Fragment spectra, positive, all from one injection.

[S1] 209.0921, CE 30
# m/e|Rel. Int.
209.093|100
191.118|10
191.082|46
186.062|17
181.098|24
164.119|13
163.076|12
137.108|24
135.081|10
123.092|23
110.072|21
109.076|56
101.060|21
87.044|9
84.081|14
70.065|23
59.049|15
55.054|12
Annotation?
Likely formula C10H12N2O3 ([M+H]+, ion C10H13N2O3+).
Peaks: m/z 55.054 C4H7+; m/z 59.049 C3H7O+; m/z 70.065 C4H8N+; m/z 84.081 C5H10N+; m/z 87.044 C4H7O2+; m/z 101.060 C5H9O2+; m/z 109.076 C6H9N2+; m/z 123.092 C7H11N2+ (loss of C3H2O3); m/z 135.081 C9H11O+ (loss of CH2N2O2); m/z 137.108 C8H13N2+ (loss of C2O3); m/z 181.098 C9H13N2O2+ (loss of CO); m/z 191.082 C10H11N2O2+ (loss of H2O); m/z 209.093 C10H13N2O3+ precursor

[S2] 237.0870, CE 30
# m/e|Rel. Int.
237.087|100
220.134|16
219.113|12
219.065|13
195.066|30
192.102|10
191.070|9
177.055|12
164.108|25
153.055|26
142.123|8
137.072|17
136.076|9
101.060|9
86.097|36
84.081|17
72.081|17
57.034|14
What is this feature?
Ion formula probably C11H13N2O4+. This scan alone may not settle the call.
Peaks: m/z 57.034 C3H5O+; m/z 84.081 C5H10N+; m/z 101.060 C5H9O2+; m/z 136.076 C8H10NO+; m/z 137.072 C7H9N2O+; m/z 153.055 C8H9O3+ (loss of C3H4N2O); m/z 177.055 C10H9O3+ (loss of CH4N2O); m/z 195.066 C10H11O4+ (loss of CH2N2); m/z 237.087 C11H13N2O4+ precursor

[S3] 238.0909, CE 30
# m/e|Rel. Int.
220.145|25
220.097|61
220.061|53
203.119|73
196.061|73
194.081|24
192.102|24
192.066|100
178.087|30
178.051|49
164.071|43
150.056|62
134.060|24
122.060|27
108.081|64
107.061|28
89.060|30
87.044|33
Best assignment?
Small ions: 150.056 C8H8NO2+, 122.060 C7H8NO+, 108.081 C7H10N+, 89.060 C4H9O2+, 87.044 C4H7O2+. Commonly read as 89.060 (polyethylene glycol unit), though other structures fit.

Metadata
Mass spectrometer: Thermo Orbitrap Exploris 480
Material: feces
Extract: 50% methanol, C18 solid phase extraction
Clinical group: healthy control
Sample metadata: chromatography: Reversed phase; CORTECS UPLC T3 (50 x 2.1mm, 1.6um); condition: Control; sample source: Fecal sample
Title: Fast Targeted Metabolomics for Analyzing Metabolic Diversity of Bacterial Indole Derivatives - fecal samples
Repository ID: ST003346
